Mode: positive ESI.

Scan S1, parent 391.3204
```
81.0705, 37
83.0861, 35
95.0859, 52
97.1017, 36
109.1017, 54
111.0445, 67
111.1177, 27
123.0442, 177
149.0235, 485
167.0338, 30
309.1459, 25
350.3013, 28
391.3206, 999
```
Ion C25H43O3+, likely [M+H]+ of C25H42O3; structure open. Eluted at 452 s.

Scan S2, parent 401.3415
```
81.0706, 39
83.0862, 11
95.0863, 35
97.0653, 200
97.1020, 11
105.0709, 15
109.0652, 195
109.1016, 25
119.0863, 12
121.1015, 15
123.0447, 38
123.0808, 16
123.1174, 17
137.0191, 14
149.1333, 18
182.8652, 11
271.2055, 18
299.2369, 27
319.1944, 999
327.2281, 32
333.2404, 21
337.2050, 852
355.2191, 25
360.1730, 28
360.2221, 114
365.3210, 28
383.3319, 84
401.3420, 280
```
Ion C27H45O2+, likely [M+H]+ of C27H44O2; structure open. Much of the strong signal is not assigned to this ion. Eluted at 449 s.

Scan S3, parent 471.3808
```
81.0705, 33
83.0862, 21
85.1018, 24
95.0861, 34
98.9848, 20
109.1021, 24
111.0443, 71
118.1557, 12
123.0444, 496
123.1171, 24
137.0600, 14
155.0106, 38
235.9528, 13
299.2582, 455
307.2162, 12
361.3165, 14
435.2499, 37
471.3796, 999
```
Fragments with one fitting formula: 123.0444 C7H7O2+, 111.0443 C6H7O2+, 95.0861 C7H11+, 81.0705 C6H9+. Formula candidates: C29H52NaO3+ 0.14. Eluted at 442 s.

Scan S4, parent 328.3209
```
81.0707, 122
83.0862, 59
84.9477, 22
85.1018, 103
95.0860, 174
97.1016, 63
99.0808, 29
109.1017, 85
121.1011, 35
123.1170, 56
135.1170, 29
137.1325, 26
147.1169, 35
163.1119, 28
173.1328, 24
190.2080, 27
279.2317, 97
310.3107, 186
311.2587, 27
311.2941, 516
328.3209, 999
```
Ion formula C20H42NO2+; adduct and structure open. Class: Organonitrogen compounds. Eluted at 448 s.
Assigned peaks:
- 81.0707: C6H9+
- 83.0862: C6H11+
- 85.1018: C6H13+
- 95.0860: C7H11+
- 97.1016: C7H13+
- 99.0808: C6H11O+
- 109.1017: C8H13+
- 123.1170: C9H15+
- 135.1170: C10H15+ loss of C10H27NO2
- 137.1325: C10H17+ loss of C10H25NO2
- 147.1169: C11H15+ loss of C9H27NO2
- 310.3107: C20H40NO+ loss of H2O
- 328.3209: C20H42NO2+ (precursor)

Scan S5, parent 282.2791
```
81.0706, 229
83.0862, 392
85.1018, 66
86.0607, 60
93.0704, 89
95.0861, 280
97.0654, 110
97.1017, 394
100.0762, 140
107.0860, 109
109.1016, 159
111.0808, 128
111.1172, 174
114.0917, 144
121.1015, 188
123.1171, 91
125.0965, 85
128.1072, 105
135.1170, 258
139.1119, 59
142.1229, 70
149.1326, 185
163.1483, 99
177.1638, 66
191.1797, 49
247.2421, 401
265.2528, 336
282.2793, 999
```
Tentatively the lipid FA 18:1 amide (C18H35NO, [M+H]+). Eluted at 438 s.
Assigned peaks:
- 81.0706: C6H9+
- 83.0862: C6H11+ loss of C12H25NO
- 85.1018: C6H13+ loss of C12H23NO
- 86.0607: C4H8NO+ loss of C14H28
- 93.0704: C7H9+ loss of C11H27NO
- 95.0861: C7H11+ loss of C11H25NO
- 97.0654: C6H9O+ loss of C12H27N
- 97.1017: C7H13+ loss of C11H23NO
- 100.0762: C5H10NO+ loss of C13H26
- 107.0860: C8H11+ loss of C10H25NO
- 109.1016: C8H13+ loss of C10H23NO
- 111.0808: C7H11O+ loss of C11H25N
- 111.1172: C8H15+ loss of C10H21NO
- 114.0917: C6H12NO+ loss of C12H24
- 123.1171: C9H15+ loss of C9H21NO
- 125.0965: C8H13O+ loss of C10H23N
- 128.1072: C7H14NO+ loss of C11H22
- 135.1170: C10H15+ loss of C8H21NO
- 139.1119: C9H15O+ loss of C9H21N
- 142.1229: C8H16NO+ loss of C10H20
- 149.1326: C11H17+ loss of C7H19NO
- 247.2421: C18H31+ loss of H2O + NH3
- 265.2528: C18H33O+ loss of NH3
- 282.2793: C18H36NO+ (precursor)

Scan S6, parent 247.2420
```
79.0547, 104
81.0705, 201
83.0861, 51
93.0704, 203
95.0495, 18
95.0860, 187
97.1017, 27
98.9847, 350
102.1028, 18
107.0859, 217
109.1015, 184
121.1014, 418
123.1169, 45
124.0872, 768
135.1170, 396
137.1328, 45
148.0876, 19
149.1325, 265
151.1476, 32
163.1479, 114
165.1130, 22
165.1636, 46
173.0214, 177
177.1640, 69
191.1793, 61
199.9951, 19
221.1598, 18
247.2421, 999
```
Ion formula C18H31+; adduct and structure open. Eluted at 452 s.
Assigned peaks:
- 79.0547: C6H7+ loss of C12H24
- 81.0705: C6H9+ loss of C12H22
- 83.0861: C6H11+ loss of C12H20
- 93.0704: C7H9+ loss of C11H22
- 95.0860: C7H11+ loss of C11H20
- 107.0859: C8H11+ loss of C10H20
- 109.1015: C8H13+ loss of C10H18
- 123.1169: C9H15+ loss of C9H16
- 135.1170: C10H15+ loss of C8H16
- 137.1328: C10H17+ loss of C8H14
- 149.1325: C11H17+ loss of C7H14
- 151.1476: C11H19+ loss of C7H12
- 163.1479: C12H19+ loss of C6H12
- 165.1636: C12H21+ loss of C6H10
- 177.1640: C13H21+ loss of C5H10
- 191.1793: C14H23+ loss of C4H8
- 247.2421: C18H31+ (precursor)

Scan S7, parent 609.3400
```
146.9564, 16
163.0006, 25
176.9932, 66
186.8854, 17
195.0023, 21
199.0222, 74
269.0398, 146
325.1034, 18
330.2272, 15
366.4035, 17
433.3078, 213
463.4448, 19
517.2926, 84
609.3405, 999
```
Ion C34H50NaO8+, likely [M+Na]+ of C34H50O8; structure open. Eluted at 439 s.
Assigned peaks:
- 163.0006: C6H4NaO4+
- 199.0222: C6H8NaO6+
- 433.3078: C28H42NaO2+ loss of C6H8O6
- 517.2926: C31H42NaO5+ loss of C3H8O3
- 609.3405: C34H50NaO8+ (precursor)

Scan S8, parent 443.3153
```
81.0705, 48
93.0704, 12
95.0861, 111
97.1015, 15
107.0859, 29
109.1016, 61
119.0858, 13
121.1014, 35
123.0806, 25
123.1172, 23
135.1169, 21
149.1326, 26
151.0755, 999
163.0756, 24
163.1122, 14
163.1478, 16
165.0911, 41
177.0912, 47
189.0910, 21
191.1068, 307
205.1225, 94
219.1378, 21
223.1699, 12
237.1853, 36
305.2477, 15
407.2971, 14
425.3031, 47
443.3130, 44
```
[M+H]+ of C28H42O4; a weak lead is COc1cc(C)c2c(c1)CCC(C)(CCC=C(C)CCC=C(C)CCCC(C)C(=O)O)O2 or something close to it. Class: Prenol lipids. Eluted at 436 s.
Assigned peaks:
- 81.0705: C6H9+
- 95.0861: C7H11+
- 109.1016: C8H13+
- 151.0755: C9H11O2+
- 165.0911: C10H13O2+
- 177.0912: C11H13O2+
- 191.1068: C12H15O2+
- 205.1225: C13H17O2+
- 443.3130: C28H43O4+ (precursor)
Structure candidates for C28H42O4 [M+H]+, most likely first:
- CC(=CCCC1(C)CCc2c(C)c(O)cc(C)c2O1)CCC=C(C)CCCC(C)C(=O)O 14%
- CC(=CCCC1(C)CCc2cc(O)c(C)c(C)c2O1)CCC=C(C)CCCC(C)C(=O)O (in silico) 10%
- COC(=O)C(C)CCCC(C)=CCCC(C)=CCCC1(C)CCc2cc(O)cc(C)c2O1 8%
- COc1cc(C)c2c(c1)CCC(C)(CCC=C(C)CCC=C(C)CCCC(C)C(=O)O)O2 7%
- none of these 61%

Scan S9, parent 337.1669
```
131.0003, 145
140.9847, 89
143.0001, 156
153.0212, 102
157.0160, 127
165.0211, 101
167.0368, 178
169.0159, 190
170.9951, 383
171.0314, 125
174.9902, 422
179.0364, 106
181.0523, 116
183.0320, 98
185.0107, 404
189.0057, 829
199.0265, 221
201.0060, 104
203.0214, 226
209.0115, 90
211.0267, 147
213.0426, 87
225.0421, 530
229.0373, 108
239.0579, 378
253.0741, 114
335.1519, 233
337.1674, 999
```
Likely metal adduct ion. Eluted at 450 s.

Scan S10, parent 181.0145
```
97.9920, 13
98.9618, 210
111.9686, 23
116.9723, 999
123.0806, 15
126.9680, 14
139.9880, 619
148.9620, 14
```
Likely inorganic or metal-containing ion. Eluted at 434 s.

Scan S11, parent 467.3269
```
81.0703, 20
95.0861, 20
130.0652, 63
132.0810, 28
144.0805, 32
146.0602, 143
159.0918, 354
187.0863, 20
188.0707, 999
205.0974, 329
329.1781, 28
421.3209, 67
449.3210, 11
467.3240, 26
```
Tentatively the lipid FA 18:2 amide of tryptophan (C29H42N2O3, [M+H]+). Eluted at 438 s.
Assigned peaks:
- 130.0652: C9H8N+
- 146.0602: C9H8NO+
- 159.0918: C10H11N2+
- 188.0707: C11H10NO2+
- 205.0974: C11H13N2O2+
- 421.3209: C28H41N2O+ loss of CH2O2
- 467.3240: C29H43N2O3+ (precursor)

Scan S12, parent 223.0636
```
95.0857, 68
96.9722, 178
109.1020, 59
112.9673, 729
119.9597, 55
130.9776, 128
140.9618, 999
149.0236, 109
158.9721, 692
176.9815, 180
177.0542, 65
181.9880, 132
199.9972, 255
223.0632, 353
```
Fragments with one fitting formula: 95.0857 C7H11+. Eluted at 438 s.

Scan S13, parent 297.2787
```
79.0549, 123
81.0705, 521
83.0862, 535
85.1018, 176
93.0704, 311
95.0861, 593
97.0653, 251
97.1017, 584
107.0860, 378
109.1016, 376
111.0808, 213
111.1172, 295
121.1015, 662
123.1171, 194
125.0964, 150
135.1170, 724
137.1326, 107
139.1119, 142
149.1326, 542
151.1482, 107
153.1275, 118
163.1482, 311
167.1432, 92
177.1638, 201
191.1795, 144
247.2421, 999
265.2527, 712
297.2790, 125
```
Ion C19H37O2+, likely [M+H]+ of C19H36O2; structure open. Class: Fatty Acyls. Eluted at 452 s.
Assigned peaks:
- 79.0549: C6H7+
- 81.0705: C6H9+
- 83.0862: C6H11+
- 85.1018: C6H13+
- 93.0704: C7H9+
- 95.0861: C7H11+
- 97.0653: C6H9O+
- 97.1017: C7H13+
- 107.0860: C8H11+ loss of C11H26O2
- 109.1016: C8H13+ loss of C11H24O2
- 111.0808: C7H11O+ loss of C12H26O
- 111.1172: C8H15+ loss of C11H22O2
- 123.1171: C9H15+ loss of C10H22O2
- 125.0964: C8H13O+ loss of C11H24O
- 135.1170: C10H15+ loss of C9H22O2
- 137.1326: C10H17+ loss of C9H20O2
- 139.1119: C9H15O+ loss of C10H22O
- 149.1326: C11H17+ loss of C8H20O2
- 151.1482: C11H19+ loss of C8H18O2
- 153.1275: C10H17O+ loss of C9H20O
- 163.1482: C12H19+ loss of C7H18O2
- 167.1432: C11H19O+ loss of C8H18O
- 247.2421: C18H31+ loss of CH6O2
- 265.2527: C18H33O+ loss of CH4O
- 297.2790: C19H37O2+ (precursor)

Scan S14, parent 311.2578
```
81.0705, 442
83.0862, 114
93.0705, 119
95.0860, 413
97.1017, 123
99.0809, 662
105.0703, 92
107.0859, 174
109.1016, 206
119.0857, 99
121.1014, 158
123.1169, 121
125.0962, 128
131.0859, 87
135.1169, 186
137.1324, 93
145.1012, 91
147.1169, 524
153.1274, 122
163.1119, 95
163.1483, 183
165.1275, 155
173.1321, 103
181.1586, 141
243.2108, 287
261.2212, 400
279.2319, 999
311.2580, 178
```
Tentatively the lipid FA 18:2;O methyl ester (C19H34O3, [M+H]+). Eluted at 450 s.
Assigned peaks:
- 81.0705: C6H9+
- 83.0862: C6H11+
- 93.0705: C7H9+
- 95.0860: C7H11+
- 97.1017: C7H13+
- 99.0809: C6H11O+
- 105.0703: C8H9+
- 107.0859: C8H11+
- 109.1016: C8H13+
- 119.0857: C9H11+ loss of C10H24O3
- 123.1169: C9H15+ loss of C10H20O3
- 125.0962: C8H13O+ loss of C11H22O2
- 131.0859: C10H11+ loss of C9H24O3
- 135.1169: C10H15+ loss of C9H20O3
- 137.1324: C10H17+ loss of C9H18O3
- 145.1012: C11H13+ loss of C8H22O3
- 147.1169: C11H15+ loss of C8H20O3
- 153.1274: C10H17O+ loss of C9H18O2
- 163.1119: C11H15O+ loss of C8H20O2
- 163.1483: C12H19+ loss of C7H16O3
- 165.1275: C11H17O+ loss of C8H18O2
- 181.1586: C12H21O+ loss of C7H14O2
- 243.2108: C18H27+ loss of CH8O3
- 261.2212: C18H29O+ loss of CH6O2
- 279.2319: C18H31O2+ loss of CH4O
- 311.2580: C19H35O3+ (precursor)

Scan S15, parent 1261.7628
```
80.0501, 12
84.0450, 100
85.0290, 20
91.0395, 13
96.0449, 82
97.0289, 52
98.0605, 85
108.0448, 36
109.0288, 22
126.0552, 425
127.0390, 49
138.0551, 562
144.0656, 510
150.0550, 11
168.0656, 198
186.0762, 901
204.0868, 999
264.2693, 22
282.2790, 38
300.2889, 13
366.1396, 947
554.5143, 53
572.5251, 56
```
Fragments with one fitting formula: 168.0656 C8H10NO3+, 144.0656 C6H10NO3+, 138.0551 C7H8NO2+, 126.0552 C6H8NO2+, 98.0605 C5H8NO+, 97.0289 C5H5O2+, 96.0449 C5H6NO+, 84.0450 C4H6NO+. Eluted at 449 s.

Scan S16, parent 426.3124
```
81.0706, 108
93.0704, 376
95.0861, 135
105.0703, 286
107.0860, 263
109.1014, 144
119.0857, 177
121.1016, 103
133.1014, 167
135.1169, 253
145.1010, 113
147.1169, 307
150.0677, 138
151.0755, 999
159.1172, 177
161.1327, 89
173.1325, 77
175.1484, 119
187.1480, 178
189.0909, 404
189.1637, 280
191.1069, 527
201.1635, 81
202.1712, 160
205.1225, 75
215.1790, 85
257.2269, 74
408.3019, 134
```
Losses from the precursor: H2O to 408.3019. Fragments with one fitting formula: 173.1325 C13H17+, 161.1327 C12H17+, 159.1172 C12H15+, 147.1169 C11H15+, 145.1010 C11H13+, 135.1169 C10H15+, 133.1014 C10H13+, 119.0857 C9H11+, 109.1014 C8H13+, 107.0860 C8H11+, 105.0703 C8H9+, 95.0861 C7H11+, 93.0704 C7H9+, 81.0706 C6H9+. Formula candidates: C26H40N3O2+ 0.46. Eluted at 443 s.

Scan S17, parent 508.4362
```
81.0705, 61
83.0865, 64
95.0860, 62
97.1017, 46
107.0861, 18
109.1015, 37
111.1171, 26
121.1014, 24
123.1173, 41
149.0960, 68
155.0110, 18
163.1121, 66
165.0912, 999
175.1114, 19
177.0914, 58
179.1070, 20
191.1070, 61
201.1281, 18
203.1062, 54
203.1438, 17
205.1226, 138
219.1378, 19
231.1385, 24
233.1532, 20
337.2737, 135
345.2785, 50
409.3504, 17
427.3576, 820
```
Ion C31H58NO4+, likely [M+NH4]+ of C31H54O4; structure open. Class: Prenol lipids. Eluted at 456 s.
Assigned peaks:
- 81.0705: C6H9+
- 83.0865: C6H11+
- 95.0860: C7H11+
- 97.1017: C7H13+
- 123.1173: C9H15+
- 149.0960: C10H13O+
- 163.1121: C11H15O+
- 165.0912: C10H13O2+
- 177.0914: C11H13O2+
- 191.1070: C12H15O2+
- 203.1062: C13H15O2+
- 205.1226: C13H17O2+
- 337.2737: C21H37O3+ loss of C10H21NO
- 427.3576: C29H47O2+ loss of C2H11NO2

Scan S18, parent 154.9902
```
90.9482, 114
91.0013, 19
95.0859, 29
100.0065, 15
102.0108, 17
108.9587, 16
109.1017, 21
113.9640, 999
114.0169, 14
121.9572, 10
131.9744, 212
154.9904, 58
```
Likely inorganic or metal-containing ion. Eluted at 441 s.

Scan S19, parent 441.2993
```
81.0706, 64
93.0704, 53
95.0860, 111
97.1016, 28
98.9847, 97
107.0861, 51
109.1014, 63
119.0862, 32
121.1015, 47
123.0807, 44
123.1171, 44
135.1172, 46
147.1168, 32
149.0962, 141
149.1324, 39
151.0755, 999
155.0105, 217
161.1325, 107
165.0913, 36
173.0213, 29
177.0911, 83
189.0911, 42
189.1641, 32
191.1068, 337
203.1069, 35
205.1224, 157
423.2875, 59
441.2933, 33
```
[M+H]+ of C28H40O4; a weak lead is 13'-carboxy-gamma-tocotrienol, CC(=CCCC(C)=CCCC1(C)CCc2cc(O)c(C)c(C)c2O1)CCC=C(C)C(=O)O or something close to it. Class: Prenol lipids. Eluted at 433 s.
Assigned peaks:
- 81.0706: C6H9+
- 93.0704: C7H9+
- 95.0860: C7H11+
- 107.0861: C8H11+
- 109.1014: C8H13+
- 123.0807: C8H11O+
- 123.1171: C9H15+
- 135.1172: C10H15+
- 149.0962: C10H13O+
- 151.0755: C9H11O2+
- 161.1325: C12H17+
- 177.0911: C11H13O2+
- 189.0911: C12H13O2+
- 191.1068: C12H15O2+
- 205.1224: C13H17O2+
Structure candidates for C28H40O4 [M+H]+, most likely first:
- 13'-carboxy-gamma-tocotrienol, CC(=CCCC(C)=CCCC1(C)CCc2cc(O)c(C)c(C)c2O1)CCC=C(C)C(=O)O 41%
- CC(=CCCC(C)=CCCC1(C)CCc2c(C)c(O)cc(C)c2O1)CCC=C(C)C(=O)O 5%
- none of these 54%

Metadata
Organism or sample type: Mus musculus
Instrument: Q Exactive
Extract: methanol-water (4:1)
Material: feces
Diet phase: returned to normal diet
Health: healthy
Time: day 0
Method: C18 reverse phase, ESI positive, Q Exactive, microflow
Treatment: iron-deficient diet
Study: 09182020 Mouse diet study microflow
